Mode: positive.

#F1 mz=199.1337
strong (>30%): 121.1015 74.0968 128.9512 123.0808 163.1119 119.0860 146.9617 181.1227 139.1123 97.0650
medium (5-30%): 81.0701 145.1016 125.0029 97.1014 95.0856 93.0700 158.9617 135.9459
Tentative composition C11H19O3+. This spectrum alone may not be enough to confirm it. Eluted at 161 s.
Peak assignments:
  m/z 181.1227 C11H17O2+ (H2O lost)
  m/z 163.1119 C11H15O+ (2 H2O lost)
  m/z 145.1016 C11H13+ (3 H2O lost)
  m/z 139.1123 C9H15O+ (C2H4O2 lost)
  m/z 123.0808 C8H11O+ (C3H8O2 lost)
  m/z 121.1015 C9H13+ (C2H6O3 lost)
  m/z 119.0860 C9H11+ (C2H8O3 lost)
  m/z 97.1014 C7H13+ (C4H6O3 lost)
  m/z 97.0650 C6H9O+ (C5H10O2 lost)
  m/z 95.0856 C7H11+ (C4H8O3 lost)
  m/z 93.0700 C7H9+ (C4H10O3 lost)
  m/z 81.0701 C6H9+ (C5H10O3 lost)

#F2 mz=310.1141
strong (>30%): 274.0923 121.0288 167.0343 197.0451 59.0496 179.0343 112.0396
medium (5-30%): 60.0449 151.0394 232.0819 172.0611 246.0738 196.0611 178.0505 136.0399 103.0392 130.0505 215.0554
Likely N-acetylneuraminate, CC(=O)NC1C(O)CC(O)(C(=O)O)OC1C(O)C(O)CO or a close isomer (C11H19NO9, [M+H]+). Eluted at 163 s.
Ranked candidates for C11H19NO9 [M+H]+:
  N-acetylneuraminate, CC(=O)NC1C(O)CC(O)(C(=O)O)OC1C(O)C(O)CO: 36%
  Aceneuramic acid, CC(=O)NC(C(O)CC(=O)C(=O)O)C(O)C(O)C(O)CO: 6%
  CC(=O)NC1C(O)CC(O)(C(=O)O)OC(CO)C(O)C1O: 5%
  something else: 53%
Peak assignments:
  m/z 274.0923 C11H16NO7+ (2 H2O lost)
  m/z 246.0738 C10H14O7+•
  m/z 232.0819 C9H14NO6+ (C2H6O3 lost)
  m/z 215.0554 C9H11O6+ (C2H9NO3 lost)
  m/z 197.0451 C9H9O5+ (C2H11NO4 lost)
  m/z 196.0611 C9H10NO4+ (C2H10O5 lost)
  m/z 179.0343 C9H7O4+ (C2H13NO5 lost)
  m/z 178.0505 C9H8NO3+ (C2H12O6 lost)
  m/z 172.0611 C7H10NO4+ (C4H10O5 lost)
  m/z 167.0343 C8H7O4+ (C3H13NO5 lost)
  m/z 151.0394 C8H7O3+ (C3H13NO6 lost)
  m/z 136.0399 C7H6NO2+ (C4H14O7 lost)
  m/z 130.0505 C5H8NO3+ (C6H12O6 lost)
  m/z 121.0288 C7H5O2+ (C4H15NO7 lost)
  m/z 112.0396 C5H6NO2+ (C6H14O7 lost)
  m/z 103.0392 C4H7O3+
  m/z 60.0449 C2H6NO+
  m/z 59.0496 C3H7O+

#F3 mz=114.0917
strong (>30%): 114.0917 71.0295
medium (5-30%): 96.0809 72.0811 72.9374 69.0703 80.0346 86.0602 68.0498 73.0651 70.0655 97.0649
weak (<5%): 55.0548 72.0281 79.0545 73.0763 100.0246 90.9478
C6H12NO+; most likely C6H11NO as [M+H]+. No structure assigned. Eluted at 163 s.
Peak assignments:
  m/z 114.0917 C6H12NO+ precursor
  m/z 97.0649 C6H9O+ (NH3 lost)
  m/z 96.0809 C6H10N+ (H2O lost)
  m/z 86.0602 C4H8NO+ (C2H4 lost)
  m/z 79.0545 C6H7+ (H2O + NH3 lost)
  m/z 73.0651 C4H9O+ (C2H3N lost)
  m/z 72.0811 C4H10N+ (C2H2O lost)
  m/z 70.0655 C4H8N+ (C2H4O lost)
  m/z 69.0703 C5H9+ (CH3NO lost)
  m/z 68.0498 C4H6N+ (C2H6O lost)
  m/z 55.0548 C4H7+ (C2H5NO lost)

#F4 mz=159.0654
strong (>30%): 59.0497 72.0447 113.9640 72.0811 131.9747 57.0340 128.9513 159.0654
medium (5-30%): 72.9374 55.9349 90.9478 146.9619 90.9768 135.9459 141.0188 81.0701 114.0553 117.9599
Ion formula C7H11O4+; adduct and structure open. May be an in-source fragment. Much of the strong signal is not assigned to this ion. Eluted at 165 s.

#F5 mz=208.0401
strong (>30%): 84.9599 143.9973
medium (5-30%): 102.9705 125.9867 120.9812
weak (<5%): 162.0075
Reads as calcium adduct ion (CaC7H10N3O2+). Eluted at 170 s.

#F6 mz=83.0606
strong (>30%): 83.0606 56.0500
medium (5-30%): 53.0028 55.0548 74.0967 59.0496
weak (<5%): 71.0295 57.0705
C4H7N2+; most likely C4H6N2 as [M+H]+. No structure assigned. Eluted at 175 s.
Ranked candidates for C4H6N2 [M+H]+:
  Fomepizole, Cc1cn[nH]c1: 42%
  4-methylimidazole, Cc1cnc[nH]1: 8%
  something else: 50%
Peak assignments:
  m/z 83.0606 C4H7N2+ precursor
  m/z 56.0500 C3H6N+ (HCN lost)

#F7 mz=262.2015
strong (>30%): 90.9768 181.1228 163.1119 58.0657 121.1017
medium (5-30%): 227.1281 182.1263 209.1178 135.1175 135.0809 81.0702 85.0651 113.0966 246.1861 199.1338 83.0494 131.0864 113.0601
Tentative composition C13H28NO4+. This spectrum alone may not be enough to confirm it. Eluted at 175 s.
Peak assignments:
  m/z 199.1338 C11H19O3+ (C2H9NO lost)
  m/z 181.1228 C11H17O2+ (C2H11NO2 lost)
  m/z 163.1119 C11H15O+ (C2H13NO3 lost)
  m/z 135.1175 C10H15+ (C3H13NO4 lost)
  m/z 135.0809 C9H11O+ (C4H17NO3 lost)
  m/z 131.0864 C10H11+ (C3H17NO4 lost)
  m/z 121.1017 C9H13+ (C4H15NO4 lost)
  m/z 113.0966 C7H13O+ (C6H15NO3 lost)
  m/z 113.0601 C6H9O2+ (C7H19NO2 lost)
  m/z 85.0651 C5H9O+ (C8H19NO3 lost)
  m/z 83.0494 C5H7O+ (C8H21NO3 lost)
  m/z 81.0702 C6H9+ (C7H19NO4 lost)

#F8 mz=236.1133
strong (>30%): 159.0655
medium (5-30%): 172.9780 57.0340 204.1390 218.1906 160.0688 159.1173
[M+NH4]+ of C9H14O6; best candidate, uncertain: triacetin, CC(=O)OCC(COC(C)=O)OC(C)=O. Eluted at 180 s.
Ranked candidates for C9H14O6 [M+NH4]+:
  triacetin, CC(=O)OCC(COC(C)=O)OC(C)=O: 53%
  something else: 47%
Peak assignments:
  m/z 159.0655 C7H11O4+ (C2H7NO2 lost)
  m/z 57.0340 C3H5O+ (C6H13NO5 lost)

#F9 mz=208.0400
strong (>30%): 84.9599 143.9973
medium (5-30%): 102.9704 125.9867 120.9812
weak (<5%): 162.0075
Reads as calcium adduct ion (CaC7H10N3O2+). Eluted at 181 s.

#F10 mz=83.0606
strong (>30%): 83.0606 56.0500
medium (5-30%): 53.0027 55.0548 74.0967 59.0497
C4H7N2+; most likely C4H6N2 as [M+H]+. No structure assigned. Eluted at 186 s.
Ranked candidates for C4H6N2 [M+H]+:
  Fomepizole, Cc1cn[nH]c1: 42%
  4-methylimidazole, Cc1cnc[nH]1: 8%
  something else: 50%
Peak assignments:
  m/z 83.0606 C4H7N2+ precursor
  m/z 56.0500 C3H6N+ (HCN lost)

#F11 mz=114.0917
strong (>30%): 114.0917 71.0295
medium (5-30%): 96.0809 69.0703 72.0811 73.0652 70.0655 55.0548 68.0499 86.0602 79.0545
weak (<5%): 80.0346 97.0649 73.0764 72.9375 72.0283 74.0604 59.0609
C6H12NO+; most likely C6H11NO as [M+H]+. No structure assigned. Eluted at 187 s.
Peak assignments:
  m/z 114.0917 C6H12NO+ precursor
  m/z 97.0649 C6H9O+ (NH3 lost)
  m/z 96.0809 C6H10N+ (H2O lost)
  m/z 86.0602 C4H8NO+ (C2H4 lost)
  m/z 79.0545 C6H7+ (H2O + NH3 lost)
  m/z 74.0604 C3H8NO+ (C3H4 lost)
  m/z 73.0652 C4H9O+ (C2H3N lost)
  m/z 72.0811 C4H10N+ (C2H2O lost)
  m/z 70.0655 C4H8N+ (C2H4O lost)
  m/z 69.0703 C5H9+ (CH3NO lost)
  m/z 68.0499 C4H6N+ (C2H6O lost)
  m/z 55.0548 C4H7+ (C2H5NO lost)

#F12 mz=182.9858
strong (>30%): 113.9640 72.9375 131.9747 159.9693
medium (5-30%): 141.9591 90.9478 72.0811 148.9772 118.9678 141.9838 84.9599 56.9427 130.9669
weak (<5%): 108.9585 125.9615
Reads as inorganic or metal-containing ion. Eluted at 191 s.

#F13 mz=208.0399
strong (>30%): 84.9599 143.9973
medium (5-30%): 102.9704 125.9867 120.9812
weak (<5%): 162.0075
Reads as calcium adduct ion (CaC7H10N3O2+). Eluted at 192 s.

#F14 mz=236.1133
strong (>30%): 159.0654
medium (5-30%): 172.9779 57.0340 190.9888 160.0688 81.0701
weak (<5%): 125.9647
[M+NH4]+ of C9H14O6, probably triacetin, CC(=O)OCC(COC(C)=O)OC(C)=O. Eluted at 192 s.
Ranked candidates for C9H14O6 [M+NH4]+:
  triacetin, CC(=O)OCC(COC(C)=O)OC(C)=O: 82%
  1,1-diacetyloxypropan-2-yl acetate, CC(=O)OC(C)C(OC(C)=O)OC(C)=O: 4%
  something else: 14%
Peak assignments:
  m/z 159.0654 C7H11O4+ (C2H7NO2 lost)
  m/z 81.0701 C6H9+ (C3H9NO6 lost)
  m/z 57.0340 C3H5O+ (C6H13NO5 lost)

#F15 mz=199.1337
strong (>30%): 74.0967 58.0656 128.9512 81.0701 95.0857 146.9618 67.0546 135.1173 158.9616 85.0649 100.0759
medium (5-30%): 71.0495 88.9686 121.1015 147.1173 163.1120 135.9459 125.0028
Tentative composition C11H19O3+. Eluted at 193 s.

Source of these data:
Species: Mus musculus
Mass spectrometer: Q Exactive
Time: 10 weeks
Material: blood plasma
Study: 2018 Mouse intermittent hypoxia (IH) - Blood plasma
